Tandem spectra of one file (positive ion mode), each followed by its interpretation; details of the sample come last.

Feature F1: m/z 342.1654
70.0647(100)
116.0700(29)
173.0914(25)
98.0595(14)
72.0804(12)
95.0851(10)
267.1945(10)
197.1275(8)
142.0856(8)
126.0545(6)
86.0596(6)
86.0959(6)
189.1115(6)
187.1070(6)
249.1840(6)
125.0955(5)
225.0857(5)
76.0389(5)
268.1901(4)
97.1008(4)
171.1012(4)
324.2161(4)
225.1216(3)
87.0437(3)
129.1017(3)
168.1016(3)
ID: Tentative formulas, best first: C15H24N3O6+ (score 0.15, explains 88%). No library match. Retention 2.6 min. CE 35.

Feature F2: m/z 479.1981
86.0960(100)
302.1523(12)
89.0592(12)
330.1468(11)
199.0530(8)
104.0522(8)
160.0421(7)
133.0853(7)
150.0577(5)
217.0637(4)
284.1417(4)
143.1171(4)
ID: Tentative formulas, best first: C27H31N2O4S+ (score 0.74, explains 94%). Top candidate: [M+H]+ of C27H30N2O4S. Assuming C27H31N2O4S+: peaks explained: 330.1468 C22H20NO2+, 302.1523 C21H20NO+, 284.1417 C21H18N+, 160.0421 C6H10NO2S+, 150.0577 C5H12NO2S+, 104.0522 C4H10NS+, 86.0960 C5H12N+. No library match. Retention 2.6 min. CE 35.

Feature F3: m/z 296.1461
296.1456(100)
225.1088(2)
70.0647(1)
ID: Tentative composition C13H23NNaO5+. Retention 2.6 min. CE 35.
Fragment ions: 296.1456: C13H23NNaO5+ (precursor) | 225.1088: C10H18NaO4+ | 70.0647: C4H8N+

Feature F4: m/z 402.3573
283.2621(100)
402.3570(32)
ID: The ion is C23H48NO4+. This scan alone may not settle the call. Retention 2.6 min. CE 35.
Fragment ions: 402.3570: C23H48NO4+ (precursor) | 283.2621: C18H35O2+
Structure candidates for C23H48NO4 [M]+, most likely first: 33% 2-hexadecanoyloxyethyl-bis(2-hydroxyethyl)-methylazanium, CCCCCCCCCCCCCCCC(=O)OCC[N+](C)(CCO)CCO | 67% other

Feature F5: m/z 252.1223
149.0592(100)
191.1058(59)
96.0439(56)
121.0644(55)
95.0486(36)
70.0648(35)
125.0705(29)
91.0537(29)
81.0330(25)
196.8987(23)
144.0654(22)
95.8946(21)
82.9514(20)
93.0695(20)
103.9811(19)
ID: Tentative formulas, best first: C13H18NO4+ (score 0.59, explains 68%). Assuming C13H18NO4+: assigned ions: 191.1058 C12H15O2+, 149.0592 C9H9O2+, 144.0654 C6H10NO3+, 121.0644 C8H9O+, 96.0439 C5H6NO+, 95.0486 C6H7O+, 93.0695 C7H9+, 91.0537 C7H7+, 81.0330 C5H5O+, 70.0648 C4H8N+. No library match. Retention 2.6 min. CE 35.

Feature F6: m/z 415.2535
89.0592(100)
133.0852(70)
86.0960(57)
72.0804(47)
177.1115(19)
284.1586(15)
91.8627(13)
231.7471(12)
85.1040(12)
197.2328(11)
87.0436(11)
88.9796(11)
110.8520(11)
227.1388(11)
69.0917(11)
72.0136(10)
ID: Ion C19H35N4O6+, likely [M+H]+ of C19H34N4O6; structure open. This scan alone may not settle the call. Retention 2.6 min. CE 35.
Fragment ions: 284.1586: C13H22N3O4+ | 227.1388: C11H19N2O3+ | 177.1115: C8H17O4+ | 133.0852: C6H13O3+ | 89.0592: C4H9O2+ | 87.0436: C4H7O2+ | 86.0960: C5H12N+ | 72.0804: C4H10N+

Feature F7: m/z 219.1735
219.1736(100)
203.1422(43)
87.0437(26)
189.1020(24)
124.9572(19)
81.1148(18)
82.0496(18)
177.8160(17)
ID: Tentative composition C15H23O+. Retention 2.7 min. CE 35.

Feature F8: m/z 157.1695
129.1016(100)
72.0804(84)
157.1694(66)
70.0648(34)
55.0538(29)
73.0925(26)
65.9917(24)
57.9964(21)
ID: Tentative composition C9H21N2+. The spectrum may be mixed. Retention 2.7 min. CE 35.

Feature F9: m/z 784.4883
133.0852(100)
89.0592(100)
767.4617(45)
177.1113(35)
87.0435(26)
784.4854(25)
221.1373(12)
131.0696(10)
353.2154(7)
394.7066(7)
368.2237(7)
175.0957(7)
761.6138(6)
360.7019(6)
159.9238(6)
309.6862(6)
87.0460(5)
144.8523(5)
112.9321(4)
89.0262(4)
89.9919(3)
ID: [M+NH4]+ of C34H70O18, probably HO-PEG17-OH, OCCOCCOCCOCCOCCOCCOCCOCCOCCOCCOCCOCCOCCOCCOCCOCCOCCO. Likely class: Organooxygen compounds. Retention 2.7 min. CE 35.
Fragment ions: 784.4854: C34H74NO18+ (precursor) | 767.4617: C34H71O18+ | 353.2154: C16H33O8+ | 221.1373: C10H21O5+ | 177.1113: C8H17O4+ | 175.0957: C8H15O4+ | 133.0852: C6H13O3+ | 131.0696: C6H11O3+ | 89.0592: C4H9O2+ | 87.0435: C4H7O2+
Structure candidates for C34H70O18 [M+NH4]+, most likely first: 84% HO-PEG17-OH, OCCOCCOCCOCCOCCOCCOCCOCCOCCOCCOCCOCCOCCOCCOCCOCCOCCO | 16% other

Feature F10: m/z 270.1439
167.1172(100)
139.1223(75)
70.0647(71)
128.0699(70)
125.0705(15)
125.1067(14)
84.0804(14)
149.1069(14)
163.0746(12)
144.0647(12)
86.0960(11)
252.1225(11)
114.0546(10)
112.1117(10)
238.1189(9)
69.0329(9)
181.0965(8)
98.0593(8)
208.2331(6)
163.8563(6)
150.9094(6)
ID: Tentative composition C12H20N3O4+. Retention 2.7 min. CE 35.
Fragment ions: 181.0965: C9H13N2O2+ | 167.1172: C9H15N2O+ | 163.0746: C10H11O2+ | 149.1069: C9H13N2+ | 144.0647: C6H10NO3+ | 139.1223: C8H15N2+ | 128.0699: C6H10NO2+ | 125.1067: C7H13N2+ | 125.0705: C6H9N2O+ | 114.0546: C5H8NO2+ | 112.1117: C7H14N+ | 98.0593: C5H8NO+ | 86.0960: C5H12N+ | 84.0804: C5H10N+ | 70.0647: C4H8N+ | 69.0329: C4H5O+
Structure candidates for C12H19N3O4 [M+H]+, most likely first: 10% Pro-Pro-Gly, O=C(O)CNC(=O)C1CCCN1C(=O)C1CCCN1 | 90% other

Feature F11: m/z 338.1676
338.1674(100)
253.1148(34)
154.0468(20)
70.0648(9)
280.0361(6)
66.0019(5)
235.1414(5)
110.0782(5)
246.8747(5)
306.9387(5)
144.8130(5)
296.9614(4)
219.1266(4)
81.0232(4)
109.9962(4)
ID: Tentative composition C14H25N3NaO5+. Retention 2.9 min. CE 35.
Fragment ions: 338.1674: C14H25N3NaO5+ (precursor) | 253.1148: C10H18N2NaO4+ | 235.1414: C11H20N2NaO2+ | 154.0468: C5H9NNaO3+ | 70.0648: C4H8N+
Structure candidates for C14H25N3O5 [M+Na]+, most likely first: 26% CC(C)NC(=O)NCC1OC(CC(=O)NC2CC2)C(O)C1O | 74% other

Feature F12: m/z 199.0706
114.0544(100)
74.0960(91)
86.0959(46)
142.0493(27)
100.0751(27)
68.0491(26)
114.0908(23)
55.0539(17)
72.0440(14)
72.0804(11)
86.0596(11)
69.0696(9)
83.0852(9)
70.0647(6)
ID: The ion is C8H11N2O4+. This scan alone may not settle the call. The spectrum may be mixed. Retention 2.9 min. CE 35.
Fragment ions: 142.0493: C6H8NO3+ | 114.0544: C5H8NO2+ | 100.0751: C5H10NO+ | 86.0596: C4H8NO+ | 83.0852: C6H11+ | 72.0440: C3H6NO+ | 70.0647: C4H8N+ | 69.0696: C5H9+ | 68.0491: C4H6N+ | 55.0539: C4H7+

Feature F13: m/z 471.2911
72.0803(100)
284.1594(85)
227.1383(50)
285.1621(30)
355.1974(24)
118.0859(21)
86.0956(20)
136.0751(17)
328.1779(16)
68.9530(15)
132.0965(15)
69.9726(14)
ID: No confident formula. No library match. Retention 2.9 min. CE 35.

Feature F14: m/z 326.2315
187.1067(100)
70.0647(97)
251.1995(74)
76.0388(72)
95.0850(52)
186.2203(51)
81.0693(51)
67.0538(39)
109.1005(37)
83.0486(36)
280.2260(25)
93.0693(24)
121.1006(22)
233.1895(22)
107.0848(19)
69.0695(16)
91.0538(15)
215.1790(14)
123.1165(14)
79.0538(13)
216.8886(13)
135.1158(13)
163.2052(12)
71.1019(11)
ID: The ion is C18H32NO4+. Likely class: Carboxylic acids and derivatives. Retention 3.0 min. CE 35.
Fragment ions: 280.2260: C17H30NO2+ | 251.1995: C16H27O2+ | 233.1895: C16H25O+ | 215.1790: C16H23+ | 186.2203: C12H28N+ | 135.1158: C10H15+ | 123.1165: C9H15+ | 121.1006: C9H13+ | 109.1005: C8H13+ | 107.0848: C8H11+ | 95.0850: C7H11+ | 93.0693: C7H9+ | 91.0538: C7H7+ | 83.0486: C5H7O+ | 81.0693: C6H9+ | 79.0538: C6H7+ | 76.0388: C2H6NO2+ | 70.0647: C4H8N+ | 69.0695: C5H9+ | 67.0538: C5H7+

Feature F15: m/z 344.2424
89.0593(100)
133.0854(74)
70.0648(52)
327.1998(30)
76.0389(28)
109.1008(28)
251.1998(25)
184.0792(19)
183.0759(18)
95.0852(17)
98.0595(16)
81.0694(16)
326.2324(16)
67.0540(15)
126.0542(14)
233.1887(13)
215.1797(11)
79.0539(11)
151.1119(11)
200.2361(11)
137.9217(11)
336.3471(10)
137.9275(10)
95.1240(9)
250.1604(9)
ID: Tentative composition C18H34NO5+. The spectrum may be mixed. Retention 3.0 min. CE 35.
Fragment ions: 251.1998: C16H27O2+ | 233.1887: C16H25O+ | 200.2361: C13H30N+ | 151.1119: C10H15O+ | 126.0542: C6H8NO2+ | 109.1008: C8H13+ | 98.0595: C5H8NO+ | 95.0852: C7H11+ | 81.0694: C6H9+ | 79.0539: C6H7+ | 76.0389: C2H6NO2+ | 70.0648: C4H8N+ | 67.0540: C5H7+

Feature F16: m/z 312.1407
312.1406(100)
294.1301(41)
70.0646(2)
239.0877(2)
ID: Precursor loses H2O to 294.1301. Tentative formulas, best first: C13H23NNaO6+ (score 0.71, explains 100%); C19H22NOS+ (score 0.29, explains 72%). Top candidate: [M+Na]+ of C13H23NO6. Assuming C13H23NNaO6+: fragments: 294.1301 C13H21NNaO5+, 239.0877 C10H16NaO5+, 70.0646 C4H8N+. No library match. Retention 3.0 min. CE 35.

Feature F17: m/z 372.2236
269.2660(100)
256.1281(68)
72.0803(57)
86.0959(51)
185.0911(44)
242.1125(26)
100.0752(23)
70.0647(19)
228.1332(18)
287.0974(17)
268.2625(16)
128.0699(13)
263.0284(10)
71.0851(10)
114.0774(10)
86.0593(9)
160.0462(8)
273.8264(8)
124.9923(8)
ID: No confident formula. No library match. Retention 3.1 min. CE 35.

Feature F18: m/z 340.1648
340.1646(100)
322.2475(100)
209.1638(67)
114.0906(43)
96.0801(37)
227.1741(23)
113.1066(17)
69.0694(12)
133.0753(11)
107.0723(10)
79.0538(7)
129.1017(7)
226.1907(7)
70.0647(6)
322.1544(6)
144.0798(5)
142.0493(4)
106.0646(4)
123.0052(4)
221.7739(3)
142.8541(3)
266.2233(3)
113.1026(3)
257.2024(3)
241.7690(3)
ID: No confident formula. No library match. The spectrum may be mixed. Retention 3.1 min. CE 35.

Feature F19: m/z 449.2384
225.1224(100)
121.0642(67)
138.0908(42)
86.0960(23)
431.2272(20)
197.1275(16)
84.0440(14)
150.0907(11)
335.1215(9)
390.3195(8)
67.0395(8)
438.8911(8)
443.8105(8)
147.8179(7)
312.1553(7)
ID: Possibly a dimer of the ion at 225.1224. Precursor loses H2O to 431.2272. Tentative formulas, best first: C22H33N4O6+ (score 0.43, explains 78%). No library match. Retention 3.1 min. CE 35.

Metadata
Species: Homo sapiens
Acquired on: Obitrap ID-X Tribrid
Time: 834 days post-mortem
Decomposition stage: Skeletonised
Method: HILIC, positive ESI, metabolomics
Material: tibial bone
Clinical group: deceased body donor
Dataset: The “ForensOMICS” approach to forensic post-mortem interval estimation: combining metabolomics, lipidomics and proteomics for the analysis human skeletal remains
